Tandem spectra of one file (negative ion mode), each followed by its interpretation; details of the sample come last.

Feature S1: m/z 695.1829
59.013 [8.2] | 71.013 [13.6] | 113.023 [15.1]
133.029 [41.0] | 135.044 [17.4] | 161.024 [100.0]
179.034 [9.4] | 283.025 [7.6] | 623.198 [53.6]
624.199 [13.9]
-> Tentative formulas, best first: C32H31N4O14- (86% of fragment height). CE 27.5.

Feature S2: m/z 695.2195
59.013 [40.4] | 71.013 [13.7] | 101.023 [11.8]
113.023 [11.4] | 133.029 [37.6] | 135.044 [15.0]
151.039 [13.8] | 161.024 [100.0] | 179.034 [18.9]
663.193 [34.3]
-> Precursor loses CH4O to 663.193. Tentative formulas, best first: C33H35N4O13- (97% of fragment height). CE 27.5.

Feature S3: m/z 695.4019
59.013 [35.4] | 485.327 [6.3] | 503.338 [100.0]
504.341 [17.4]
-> C37H59O12-; most likely C35H56O10 as [M+CH3COO]-. No structure assigned. Confidence 0.72. CE 27.5.
Ranked candidates for C35H56O10 [M+CH3COO]-: 0.11 CC1(C)CCC2(C(=O)OC3OCC(O)C(O)C3O)CCC3(C)C(=CCC4C5(C)CC(O)C(O)C(C)(CO)C5CCC43C)C2C1O (in silico) | 0.10 CC1CCC2(C(=O)OC3OCC(O)C(O)C3O)CCC3(C)C(=CCC4C5(C)CC(O)C(O)C(C)(CO)C5CCC43C)C2C1(C)O | 0.03 Madlongiside C, CC1(C)CCC2(C(=O)OC3OCC(O)C(O)C3O)CCC3(C)C(=CCC4C5(C)CC(O)C(O)C(C)(CO)C5C(O)CC43C)C2C1 | 0.76 something else
Annotated peaks: 485.327: C30H45O5- | 503.338: C30H47O6-

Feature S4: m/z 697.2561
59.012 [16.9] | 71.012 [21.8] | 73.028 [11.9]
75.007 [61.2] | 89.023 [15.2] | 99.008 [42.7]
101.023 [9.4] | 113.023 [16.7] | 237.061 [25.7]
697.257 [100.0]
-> Tentative formulas, best first: C30H41N4O15- (94% of fragment height). CE 27.5.

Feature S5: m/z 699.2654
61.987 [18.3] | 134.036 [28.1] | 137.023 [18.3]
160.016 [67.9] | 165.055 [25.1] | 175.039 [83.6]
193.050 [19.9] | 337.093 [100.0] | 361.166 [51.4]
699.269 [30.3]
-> Unknown. CE 27.5.

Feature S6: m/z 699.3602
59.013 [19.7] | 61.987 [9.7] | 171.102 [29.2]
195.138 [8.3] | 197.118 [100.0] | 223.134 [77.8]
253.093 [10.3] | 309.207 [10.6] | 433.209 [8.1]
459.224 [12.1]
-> Tentative formulas, best first: C36H51N4O10- (88% of fragment height). CE 27.5.

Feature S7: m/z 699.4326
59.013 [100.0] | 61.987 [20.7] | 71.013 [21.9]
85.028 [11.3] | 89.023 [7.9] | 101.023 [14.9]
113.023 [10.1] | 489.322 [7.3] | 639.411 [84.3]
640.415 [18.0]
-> Tentative formulas, best first: C38H59N4O8- (87% of fragment height). CE 27.5.

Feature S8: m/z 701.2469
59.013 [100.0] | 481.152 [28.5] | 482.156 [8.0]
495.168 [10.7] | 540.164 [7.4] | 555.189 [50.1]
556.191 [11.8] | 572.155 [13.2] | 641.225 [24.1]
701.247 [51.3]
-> Precursor loses C6H10O4 to 555.189. Tentative formulas, best first: C33H38FN4O12- (96% of fragment height). If right, neutral C33H39FN4O12, [M-H]-. Assuming C33H38FN4O12-: main product ions: 641.225 C31H34FN4O10-, 572.155 C31H26NO10-. CE 27.5.

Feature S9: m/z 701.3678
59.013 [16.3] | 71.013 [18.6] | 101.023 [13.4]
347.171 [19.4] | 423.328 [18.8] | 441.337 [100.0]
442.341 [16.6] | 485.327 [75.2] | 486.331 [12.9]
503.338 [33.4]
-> Tentative formulas, best first: C41H48F3N4O3- (96% of fragment height). Assuming C41H48F3N4O3-: peaks explained: 503.338 C29H42F3N4-, 441.337 C29H45O3-, 347.171 C15H22F3N4O2-. CE 27.5.

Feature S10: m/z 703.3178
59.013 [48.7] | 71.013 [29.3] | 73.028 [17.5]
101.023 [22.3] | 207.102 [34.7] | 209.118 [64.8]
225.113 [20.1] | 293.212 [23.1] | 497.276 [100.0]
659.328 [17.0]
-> C33H51O16-; most likely C33H52O16 as [M-H]-. No structure assigned. Confidence 0.82. CE 27.5.
Annotated peaks: 207.102: C12H15O3- | 209.118: C12H17O3- | 225.113: C12H17O4- | 293.212: C18H29O3- | 497.276: C26H41O9- | 659.328: C32H51O14- (loss of CO2)

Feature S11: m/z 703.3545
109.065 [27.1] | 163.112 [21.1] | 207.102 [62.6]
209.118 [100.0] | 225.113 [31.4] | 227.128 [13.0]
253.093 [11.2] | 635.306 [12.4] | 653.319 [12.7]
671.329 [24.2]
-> Best ion formula, uncertain: C34H55O15-. Confidence 0.63. CE 27.5.
Annotated peaks: 163.112: C11H15O- | 207.102: C12H15O3- | 209.118: C12H17O3- | 225.113: C12H17O4- | 253.093: C9H17O8- | 635.306: C33H47O12- (loss of CH8O3) | 653.319: C33H49O13- (loss of CH6O2) | 671.329: C33H51O14- (loss of CH4O)

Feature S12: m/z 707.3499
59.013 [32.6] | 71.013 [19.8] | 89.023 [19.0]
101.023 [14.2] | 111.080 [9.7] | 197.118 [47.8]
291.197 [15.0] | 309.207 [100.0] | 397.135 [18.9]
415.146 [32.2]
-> Best ion formula, uncertain: C33H55O16-. Confidence 0.68. CE 27.5.
Annotated peaks: 197.118: C11H17O3- | 291.197: C18H27O3- | 309.207: C18H29O4- | 397.135: C15H25O12- | 415.146: C15H27O13-

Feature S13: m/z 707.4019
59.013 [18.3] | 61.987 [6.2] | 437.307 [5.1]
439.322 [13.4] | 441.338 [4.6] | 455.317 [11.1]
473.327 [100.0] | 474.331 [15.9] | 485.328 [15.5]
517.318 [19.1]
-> Best ion formula, uncertain: C38H59O12-. Confidence 0.63. CE 27.5.
Annotated peaks: 437.307: C29H41O3- | 439.322: C29H43O3- | 441.338: C29H45O3- | 455.317: C29H43O4- | 473.327: C29H45O5- | 485.328: C30H45O5- | 517.318: C30H45O7-

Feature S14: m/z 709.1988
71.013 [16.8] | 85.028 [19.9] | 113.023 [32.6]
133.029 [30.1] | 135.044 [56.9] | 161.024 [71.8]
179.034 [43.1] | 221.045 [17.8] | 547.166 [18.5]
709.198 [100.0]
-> Tentative formulas, best first: C33H33N4O14- (94% of fragment height). CE 27.5.

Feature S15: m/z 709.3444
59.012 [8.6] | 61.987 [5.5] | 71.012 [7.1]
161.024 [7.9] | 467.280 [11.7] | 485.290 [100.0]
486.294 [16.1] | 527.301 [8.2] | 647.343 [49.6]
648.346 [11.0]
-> C36H53O14-; most likely C36H54O14 as [M-H]-. No structure assigned. Confidence 0.76. CE 27.5.
Annotated peaks: 467.280: C29H39O5- | 485.290: C29H41O6- | 527.301: C31H43O7- | 647.343: C35H51O11- (loss of CH2O3)

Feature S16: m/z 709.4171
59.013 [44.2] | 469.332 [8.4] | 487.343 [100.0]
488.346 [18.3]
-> [M+CH3COO]- of C36H58O10; a weak lead is Rosamultin, CC1CCC2(C(=O)OC3OC(CO)C(O)C(O)C3O)CCC3(C)C(=CCC4C5(C)CC(O)C(O)C(C)(C)C5CCC43C)C2C1(C)O or something close to it. Likely class: Prenol lipids. Confidence 0.66. CE 27.5.
Ranked candidates for C36H58O10 [M+CH3COO]-: 0.19 Pedunculoside, CC1CCC2(C(=O)OC3OC(CO)C(O)C(O)C3O)CCC3(C)C(=CCC4C5(C)CCC(O)C(C)(CO)C5CCC43C)C2C1(C)O | 0.17 Arjunglucoside II, CC1(C)CCC2(C(=O)OC3OC(CO)C(O)C(O)C3O)CCC3(C)C(=CCC4C5(C)CC(O)C(O)C(C)(CO)C5CCC43C)C2C1 | 0.09 Rosamultin, CC1CCC2(C(=O)OC3OC(CO)C(O)C(O)C3O)CCC3(C)C(=CCC4C5(C)CC(O)C(O)C(C)(C)C5CCC43C)C2C1(C)O | 0.06 CC1(C)CCC2(C(=O)OC3OC(CO)C(O)C(O)C3O)CCC3(C)C(=CCC4C5(C)CC(O)C(O)C(C)(C)C5CCC43C)C2C1O | 0.03 CC1(C)CCC2(C(=O)OC3OC(CO)C(O)C(O)C3O)CCC3(C)C(=CCC4C5(C)CCC(O)C(C)(CO)C5CCC43C)C2C1O | 0.46 something else
Annotated peaks: 469.332: C30H45O4- | 487.343: C30H47O5-

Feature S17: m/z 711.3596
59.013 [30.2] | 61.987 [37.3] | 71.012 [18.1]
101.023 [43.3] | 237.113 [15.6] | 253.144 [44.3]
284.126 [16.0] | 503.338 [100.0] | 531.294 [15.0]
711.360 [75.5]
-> Tentative formulas, best first: C37H51N4O10- (89% of fragment height). CE 27.5.

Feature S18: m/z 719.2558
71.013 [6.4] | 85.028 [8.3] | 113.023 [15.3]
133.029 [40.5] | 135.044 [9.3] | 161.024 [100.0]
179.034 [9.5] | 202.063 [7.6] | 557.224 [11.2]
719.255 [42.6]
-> Tentative formulas, best first: C36H39N4O12- (92% of fragment height). CE 27.5.

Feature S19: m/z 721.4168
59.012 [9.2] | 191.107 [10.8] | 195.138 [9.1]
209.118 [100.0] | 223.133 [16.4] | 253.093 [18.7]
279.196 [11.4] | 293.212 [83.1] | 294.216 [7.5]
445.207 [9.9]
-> Best ion formula, uncertain: C39H61O12-. Confidence 0.51. CE 27.5.
Annotated peaks: 191.107: C12H15O2- | 195.138: C12H19O2- | 209.118: C12H17O3- | 223.133: C13H19O3- | 253.093: C9H17O8- | 279.196: C17H27O3- | 293.212: C18H29O3- | 445.207: C21H33O10-

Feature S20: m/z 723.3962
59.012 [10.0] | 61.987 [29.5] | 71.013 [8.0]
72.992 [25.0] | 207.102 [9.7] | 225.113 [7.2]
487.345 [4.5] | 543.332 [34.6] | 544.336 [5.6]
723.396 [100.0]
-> Best ion formula, uncertain: C38H59O13-. CE 27.5.

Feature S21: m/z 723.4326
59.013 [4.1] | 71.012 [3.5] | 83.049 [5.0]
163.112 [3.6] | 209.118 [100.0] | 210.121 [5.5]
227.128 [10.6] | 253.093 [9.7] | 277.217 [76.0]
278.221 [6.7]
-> Tentative formulas, best first: C40H59N4O8- (89% of fragment height). CE 27.5.

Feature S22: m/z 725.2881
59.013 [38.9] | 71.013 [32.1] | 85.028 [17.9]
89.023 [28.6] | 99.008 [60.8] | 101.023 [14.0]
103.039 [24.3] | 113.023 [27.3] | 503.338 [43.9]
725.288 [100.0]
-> Tentative formulas, best first: C32H45N4O15- (94% of fragment height). CE 27.5.

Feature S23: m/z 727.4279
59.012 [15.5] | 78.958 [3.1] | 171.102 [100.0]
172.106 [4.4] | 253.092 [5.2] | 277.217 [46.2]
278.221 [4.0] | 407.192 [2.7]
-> C38H63O13-; most likely C38H64O13 as [M-H]-. No structure assigned. Confidence 0.76. CE 27.5.
Annotated peaks: 171.102: C9H15O3- | 253.092: C9H17O8- | 277.217: C18H29O2-

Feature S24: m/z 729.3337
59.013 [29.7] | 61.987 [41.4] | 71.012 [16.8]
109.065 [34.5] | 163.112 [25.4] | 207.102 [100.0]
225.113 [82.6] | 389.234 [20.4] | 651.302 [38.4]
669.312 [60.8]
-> Best ion formula, uncertain: C35H53O16-. Confidence 0.60. CE 27.5.
Annotated peaks: 207.102: C12H15O3- | 225.113: C12H17O4- | 389.234: C23H33O5- | 651.302: C33H47O13- (loss of C2H6O3) | 669.312: C33H49O14- (loss of C2H4O2)

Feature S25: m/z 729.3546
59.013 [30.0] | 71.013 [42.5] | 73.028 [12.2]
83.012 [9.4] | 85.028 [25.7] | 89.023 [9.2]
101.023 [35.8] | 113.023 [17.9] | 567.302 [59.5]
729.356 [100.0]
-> Precursor loses C6H10O5 to 567.302. CE 27.5.

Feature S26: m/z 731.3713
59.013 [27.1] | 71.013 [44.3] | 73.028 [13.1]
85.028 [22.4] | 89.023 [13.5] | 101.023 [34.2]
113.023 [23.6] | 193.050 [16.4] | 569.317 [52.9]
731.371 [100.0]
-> No confident match or formula. CE 27.5.

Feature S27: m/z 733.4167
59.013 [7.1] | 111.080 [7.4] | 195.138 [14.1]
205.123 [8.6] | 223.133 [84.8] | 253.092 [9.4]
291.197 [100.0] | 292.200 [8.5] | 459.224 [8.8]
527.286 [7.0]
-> Tentative formulas, best first: C41H57N4O8- (94% of fragment height). CE 27.5.

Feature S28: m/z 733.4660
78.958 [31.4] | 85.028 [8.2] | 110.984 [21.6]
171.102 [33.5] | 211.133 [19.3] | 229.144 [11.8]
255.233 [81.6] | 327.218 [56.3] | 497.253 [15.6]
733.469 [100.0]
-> C38H70O11P-; most likely C38H71O11P as [M-H]-. No structure assigned. Likely class: Glycerophospholipids. Confidence 0.85. CE 27.5.
Annotated peaks: 211.133: C12H19O3- | 229.144: C12H21O4- | 255.233: C16H31O2- | 327.218: C18H31O5- | 497.253: C22H42O10P- | 733.469: C38H70O11P- (precursor)

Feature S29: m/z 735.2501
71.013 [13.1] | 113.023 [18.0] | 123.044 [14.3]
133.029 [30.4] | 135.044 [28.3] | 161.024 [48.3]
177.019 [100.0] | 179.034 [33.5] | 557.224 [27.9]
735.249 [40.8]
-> Tentative formulas, best first: C36H39N4O13- (94% of fragment height). CE 27.5.

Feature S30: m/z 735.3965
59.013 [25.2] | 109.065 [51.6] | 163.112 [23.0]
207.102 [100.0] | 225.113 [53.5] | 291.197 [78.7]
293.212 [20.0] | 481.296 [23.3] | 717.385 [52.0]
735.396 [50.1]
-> Tentative formulas, best first: C40H55N4O9- (88% of fragment height). CE 27.5.

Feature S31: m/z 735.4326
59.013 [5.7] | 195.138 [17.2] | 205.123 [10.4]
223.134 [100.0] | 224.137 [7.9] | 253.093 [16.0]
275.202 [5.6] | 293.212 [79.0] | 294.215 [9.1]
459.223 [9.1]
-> Best ion formula, uncertain: C40H63O12-. Confidence 0.51. CE 27.5.
Annotated peaks: 195.138: C12H19O2- | 205.123: C13H17O2- | 223.134: C13H19O3- | 253.093: C9H17O8- | 275.202: C18H27O2- | 293.212: C18H29O3- | 459.223: C22H35O10-

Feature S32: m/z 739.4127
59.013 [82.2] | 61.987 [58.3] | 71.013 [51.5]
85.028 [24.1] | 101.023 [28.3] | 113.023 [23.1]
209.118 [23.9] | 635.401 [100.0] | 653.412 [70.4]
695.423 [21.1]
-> Precursor loses CO2 to 695.423, C3H2O3 to 653.412. CE 27.5.

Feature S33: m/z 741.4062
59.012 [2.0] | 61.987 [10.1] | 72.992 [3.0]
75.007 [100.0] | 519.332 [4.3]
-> Composition C38H61O14-; not identified further. CE 27.5.

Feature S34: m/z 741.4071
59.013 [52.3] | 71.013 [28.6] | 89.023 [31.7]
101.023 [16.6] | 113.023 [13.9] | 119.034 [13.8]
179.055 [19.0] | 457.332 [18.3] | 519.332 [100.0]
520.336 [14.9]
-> Best ion formula, uncertain: C38H61O14-. The call may need more than this one scan. CE 27.5.

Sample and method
Organism listed for the study: Catalpa ovata
Acquired on: Q Exactive
Data set: Reference metabolome of Catalpa ovata, several tissues, redundant spectra removed
